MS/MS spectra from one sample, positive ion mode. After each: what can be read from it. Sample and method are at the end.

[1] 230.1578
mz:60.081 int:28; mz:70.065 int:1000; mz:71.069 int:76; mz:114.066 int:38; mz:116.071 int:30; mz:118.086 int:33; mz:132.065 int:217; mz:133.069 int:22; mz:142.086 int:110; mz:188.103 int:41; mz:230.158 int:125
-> The ion is C11H21N2O3+. The selected precursor is its M+1 isotope peak. Elutes at 19 s.

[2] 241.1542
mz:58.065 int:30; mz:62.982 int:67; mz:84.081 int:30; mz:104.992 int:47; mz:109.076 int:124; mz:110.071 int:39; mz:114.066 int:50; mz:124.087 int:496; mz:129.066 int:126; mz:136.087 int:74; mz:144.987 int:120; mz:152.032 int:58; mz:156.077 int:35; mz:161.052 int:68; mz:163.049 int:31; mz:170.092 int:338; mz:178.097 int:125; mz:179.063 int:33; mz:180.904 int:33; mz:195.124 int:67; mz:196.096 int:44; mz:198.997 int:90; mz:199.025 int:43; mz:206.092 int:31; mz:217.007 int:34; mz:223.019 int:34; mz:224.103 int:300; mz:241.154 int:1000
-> Tentative composition C12H21N2O3+. This spectrum alone may not be enough to confirm it. Elutes at 18 s.

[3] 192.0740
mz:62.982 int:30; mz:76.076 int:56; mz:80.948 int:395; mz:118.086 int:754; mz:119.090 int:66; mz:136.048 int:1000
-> The ion is C7H11N3NaO2+. A better scan would help confirm this. Much of the strong signal is not assigned to this ion. Elutes at 18 s.

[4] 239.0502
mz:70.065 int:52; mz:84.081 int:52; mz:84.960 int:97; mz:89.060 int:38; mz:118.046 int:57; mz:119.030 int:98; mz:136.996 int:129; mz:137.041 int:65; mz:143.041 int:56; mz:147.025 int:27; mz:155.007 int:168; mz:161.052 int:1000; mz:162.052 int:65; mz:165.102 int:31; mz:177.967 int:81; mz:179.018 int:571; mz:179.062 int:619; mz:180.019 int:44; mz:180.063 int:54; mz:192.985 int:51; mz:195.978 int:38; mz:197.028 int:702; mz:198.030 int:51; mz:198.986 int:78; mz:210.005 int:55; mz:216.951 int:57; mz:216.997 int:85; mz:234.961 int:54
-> Low-mass fragments fit 70.065 C4H8N+. No formula scored well. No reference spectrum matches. Elutes at 13 s.

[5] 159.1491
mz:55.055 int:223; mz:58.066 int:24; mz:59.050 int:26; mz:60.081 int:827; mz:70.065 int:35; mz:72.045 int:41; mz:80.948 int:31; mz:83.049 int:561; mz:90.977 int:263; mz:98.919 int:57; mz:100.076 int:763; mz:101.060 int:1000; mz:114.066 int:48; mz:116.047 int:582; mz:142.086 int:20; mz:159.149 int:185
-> The ion is C8H19N2O+. Elutes at 15 s.
Peak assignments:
  55.055 = C4H7+ (loss of C4H12N2O)
  60.081 = C3H10N+ (loss of C5H9NO)
  72.045 = C3H6NO+ (loss of C5H13N)
  83.049 = C5H7O+ (loss of C3H12N2)
  100.076 = C5H10NO+ (loss of C3H9N)
  159.149 = C8H19N2O+ precursor
Ranked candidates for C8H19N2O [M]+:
  0.12 CC(CC(N)=O)C[N+](C)(C)C (in silico)
  0.08 (5-amino-5-oxopentyl)-trimethylazanium, C[N+](C)(C)CCCCC(N)=O
  0.06 (5-amino-5-oxopentan-2-yl)-trimethylazanium, CC(CCC(N)=O)[N+](C)(C)C
  0.74 something else

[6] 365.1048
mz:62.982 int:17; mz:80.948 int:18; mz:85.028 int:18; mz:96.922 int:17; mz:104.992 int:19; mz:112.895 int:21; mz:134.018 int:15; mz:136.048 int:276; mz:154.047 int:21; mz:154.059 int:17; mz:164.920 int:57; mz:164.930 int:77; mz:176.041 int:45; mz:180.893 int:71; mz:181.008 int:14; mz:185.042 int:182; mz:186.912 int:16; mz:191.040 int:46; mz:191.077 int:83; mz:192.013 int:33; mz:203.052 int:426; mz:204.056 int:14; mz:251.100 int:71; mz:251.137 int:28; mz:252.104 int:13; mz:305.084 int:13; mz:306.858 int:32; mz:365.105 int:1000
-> Ion C12H22NaO11+, likely [M+Na]+ of C12H22O11; structure open. Elutes at 17 s.

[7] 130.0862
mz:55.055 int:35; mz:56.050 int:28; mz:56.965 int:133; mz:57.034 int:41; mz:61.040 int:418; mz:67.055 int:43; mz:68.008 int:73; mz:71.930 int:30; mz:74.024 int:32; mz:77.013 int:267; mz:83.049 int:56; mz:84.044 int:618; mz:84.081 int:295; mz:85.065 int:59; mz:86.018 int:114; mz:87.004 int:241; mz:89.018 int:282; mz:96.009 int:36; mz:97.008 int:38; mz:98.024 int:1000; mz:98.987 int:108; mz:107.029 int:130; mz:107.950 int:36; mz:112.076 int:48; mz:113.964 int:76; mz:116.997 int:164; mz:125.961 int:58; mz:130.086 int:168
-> Ion C6H12NO2+, likely [M+H]+ of C6H11NO2; structure open. Much of the strong signal is not assigned to this ion. Elutes at 10 s.

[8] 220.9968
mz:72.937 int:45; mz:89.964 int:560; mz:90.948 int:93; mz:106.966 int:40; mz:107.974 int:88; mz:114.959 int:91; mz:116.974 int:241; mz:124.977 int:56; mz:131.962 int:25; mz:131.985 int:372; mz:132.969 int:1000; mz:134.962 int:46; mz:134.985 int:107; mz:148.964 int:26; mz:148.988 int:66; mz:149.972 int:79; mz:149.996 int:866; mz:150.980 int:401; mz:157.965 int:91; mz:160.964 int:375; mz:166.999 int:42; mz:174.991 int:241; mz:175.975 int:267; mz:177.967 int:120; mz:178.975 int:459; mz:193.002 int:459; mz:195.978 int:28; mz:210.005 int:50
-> Reads as inorganic or metal-containing ion. Elutes at 7 s.

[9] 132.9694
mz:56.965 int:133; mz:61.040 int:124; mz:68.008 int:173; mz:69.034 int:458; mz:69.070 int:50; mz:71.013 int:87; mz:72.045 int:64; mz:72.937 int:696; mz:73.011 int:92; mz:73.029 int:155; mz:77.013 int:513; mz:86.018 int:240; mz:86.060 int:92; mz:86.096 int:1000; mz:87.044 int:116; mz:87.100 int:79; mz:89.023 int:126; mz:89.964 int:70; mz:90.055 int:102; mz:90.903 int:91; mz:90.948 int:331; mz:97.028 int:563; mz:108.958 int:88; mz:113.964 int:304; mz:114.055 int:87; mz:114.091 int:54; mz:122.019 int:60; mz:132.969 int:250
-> No formula scored well. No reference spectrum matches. Elutes at 9 s.

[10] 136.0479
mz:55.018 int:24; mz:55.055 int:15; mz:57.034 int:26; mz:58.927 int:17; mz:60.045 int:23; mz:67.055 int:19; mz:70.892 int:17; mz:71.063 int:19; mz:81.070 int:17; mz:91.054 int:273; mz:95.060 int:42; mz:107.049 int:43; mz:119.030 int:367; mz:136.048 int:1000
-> Tentative composition C4H7N3NaO+. May be an in-source fragment. Elutes at 14 s.

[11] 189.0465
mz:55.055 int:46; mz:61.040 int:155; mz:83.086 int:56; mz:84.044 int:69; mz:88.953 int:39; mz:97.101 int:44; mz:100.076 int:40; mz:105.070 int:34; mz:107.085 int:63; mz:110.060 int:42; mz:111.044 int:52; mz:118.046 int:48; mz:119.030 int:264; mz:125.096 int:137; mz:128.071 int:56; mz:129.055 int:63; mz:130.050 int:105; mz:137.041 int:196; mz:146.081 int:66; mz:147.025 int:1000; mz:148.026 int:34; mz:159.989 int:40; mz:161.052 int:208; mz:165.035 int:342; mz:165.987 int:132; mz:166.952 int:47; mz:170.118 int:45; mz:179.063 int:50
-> Losses from the precursor: CO to 161.052. Low-mass fragments fit 130.050 C5H8NO3+, 129.055 C6H9O3+, 128.071 C6H10NO2+. No formula scored well. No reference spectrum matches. Elutes at 11 s.

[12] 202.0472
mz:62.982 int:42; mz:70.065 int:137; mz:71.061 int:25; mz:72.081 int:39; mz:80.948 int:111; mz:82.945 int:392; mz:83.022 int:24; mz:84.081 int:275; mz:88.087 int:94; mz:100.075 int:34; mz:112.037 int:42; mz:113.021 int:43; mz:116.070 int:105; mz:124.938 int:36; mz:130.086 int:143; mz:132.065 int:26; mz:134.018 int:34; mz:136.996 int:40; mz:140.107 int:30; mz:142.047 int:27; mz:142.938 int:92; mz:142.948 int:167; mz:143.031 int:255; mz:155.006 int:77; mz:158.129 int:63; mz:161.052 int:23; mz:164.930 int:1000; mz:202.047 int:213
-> The ion is C9H9NNaO3+. Another ion of the same compound would help confirm this. Much of the strong signal is not assigned to this ion. Elutes at 15 s.

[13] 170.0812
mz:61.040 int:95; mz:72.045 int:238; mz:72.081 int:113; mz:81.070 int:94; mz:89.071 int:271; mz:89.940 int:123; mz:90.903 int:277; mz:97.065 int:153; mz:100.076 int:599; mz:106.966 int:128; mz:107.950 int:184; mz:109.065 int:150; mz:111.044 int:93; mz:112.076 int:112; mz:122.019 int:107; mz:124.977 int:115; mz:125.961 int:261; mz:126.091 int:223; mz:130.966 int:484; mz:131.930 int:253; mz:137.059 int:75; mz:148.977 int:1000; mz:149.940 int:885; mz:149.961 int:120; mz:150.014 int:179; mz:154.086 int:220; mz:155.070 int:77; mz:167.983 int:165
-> Tentative composition C8H12NO3+. A better scan would help confirm this. Much of the strong signal is not assigned to this ion. Elutes at 9 s.

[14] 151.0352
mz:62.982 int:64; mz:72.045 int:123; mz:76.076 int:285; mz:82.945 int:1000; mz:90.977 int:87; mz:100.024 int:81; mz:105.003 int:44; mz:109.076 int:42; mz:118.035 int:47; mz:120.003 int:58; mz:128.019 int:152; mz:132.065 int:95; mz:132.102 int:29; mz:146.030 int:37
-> Likely magnesium adduct ion: MgC5H7N2O2+. A better scan would help confirm this. Elutes at 15 s.

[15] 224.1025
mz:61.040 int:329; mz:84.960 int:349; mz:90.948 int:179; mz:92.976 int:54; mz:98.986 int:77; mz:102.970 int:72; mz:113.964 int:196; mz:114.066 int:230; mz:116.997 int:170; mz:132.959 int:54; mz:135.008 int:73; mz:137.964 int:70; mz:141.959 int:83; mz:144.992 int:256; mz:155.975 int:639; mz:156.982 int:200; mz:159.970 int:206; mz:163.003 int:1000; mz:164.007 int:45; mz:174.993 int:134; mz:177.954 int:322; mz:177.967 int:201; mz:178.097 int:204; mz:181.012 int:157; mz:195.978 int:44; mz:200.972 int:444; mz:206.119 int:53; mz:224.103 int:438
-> Tentative composition C10H14N3O3+. This spectrum alone may not be enough to confirm it. Much of the strong signal is not assigned to this ion. Elutes at 11 s.

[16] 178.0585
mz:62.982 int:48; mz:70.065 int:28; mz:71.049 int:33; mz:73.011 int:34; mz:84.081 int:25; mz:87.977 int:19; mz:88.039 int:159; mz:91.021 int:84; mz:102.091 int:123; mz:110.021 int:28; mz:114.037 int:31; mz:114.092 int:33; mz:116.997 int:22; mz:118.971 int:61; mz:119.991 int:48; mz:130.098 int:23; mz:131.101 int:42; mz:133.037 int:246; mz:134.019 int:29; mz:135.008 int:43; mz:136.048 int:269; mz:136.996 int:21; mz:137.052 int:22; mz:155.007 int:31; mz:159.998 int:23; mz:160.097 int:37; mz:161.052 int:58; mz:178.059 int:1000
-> [M+Na]+ of C6H9N3O2; probably histidine, NC(Cc1c[nH]cn1)C(=O)O or a near isomer. Elutes at 19 s.
Peak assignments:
  70.065 = C4H8N+ (loss of C2HN2NaO2)
  71.049 = C4H7O+ (loss of C2H2N3NaO)
  88.039 = C3H6NO2+ (loss of C3H3N2Na)
  110.021 = C3H5NNaO2+ (loss of C3H4N2)
  133.037 = C5H6N2NaO+ (loss of CH3NO)
  136.048 = C4H7N3NaO+ (loss of C2H2O)
  178.059 = C6H9N3NaO2+ precursor
Ranked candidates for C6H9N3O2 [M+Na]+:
  0.47 histidine, NC(Cc1c[nH]cn1)C(=O)O
  0.03 N-(6-oxo-4,5-dihydro-1H-pyridazin-5-yl)acetamide, CC(=O)NC1CC=NNC1=O
  0.50 something else

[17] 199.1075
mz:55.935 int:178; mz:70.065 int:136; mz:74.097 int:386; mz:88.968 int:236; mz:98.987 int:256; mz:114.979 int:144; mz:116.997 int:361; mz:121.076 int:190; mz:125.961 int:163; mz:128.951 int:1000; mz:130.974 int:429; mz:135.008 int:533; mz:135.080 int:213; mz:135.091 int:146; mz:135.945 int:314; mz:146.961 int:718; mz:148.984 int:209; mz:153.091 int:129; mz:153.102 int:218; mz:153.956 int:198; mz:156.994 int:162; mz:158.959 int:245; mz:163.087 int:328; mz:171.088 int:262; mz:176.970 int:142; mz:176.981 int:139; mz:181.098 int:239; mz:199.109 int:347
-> The ion is C9H15N2O3+. A better scan would help confirm this. Much of the strong signal is not assigned to this ion. Elutes at 9 s.

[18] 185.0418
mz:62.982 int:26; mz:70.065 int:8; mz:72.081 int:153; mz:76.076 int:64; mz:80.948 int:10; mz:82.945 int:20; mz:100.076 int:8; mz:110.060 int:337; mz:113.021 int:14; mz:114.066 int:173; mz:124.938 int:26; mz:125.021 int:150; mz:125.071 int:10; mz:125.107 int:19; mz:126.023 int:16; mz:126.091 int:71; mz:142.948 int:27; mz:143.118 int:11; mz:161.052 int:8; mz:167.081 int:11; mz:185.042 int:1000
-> Tentative composition C6H10NaO5+. A better scan would help confirm this. Elutes at 17 s.

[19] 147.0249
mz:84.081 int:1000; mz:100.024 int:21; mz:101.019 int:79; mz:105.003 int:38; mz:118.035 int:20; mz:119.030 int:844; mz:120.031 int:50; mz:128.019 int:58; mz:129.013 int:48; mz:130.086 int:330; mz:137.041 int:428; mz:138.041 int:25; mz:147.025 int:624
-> Likely magnesium adduct ion: MgC2H7N2O4+. Elutes at 13 s.

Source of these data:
Source: Homo sapiens
Instrument: Q Exactive
Method: C18 RP-UHPLC, positive mode, Q Exactive
Material: urine
Dataset: IIN - Seed Urine Data
MassIVE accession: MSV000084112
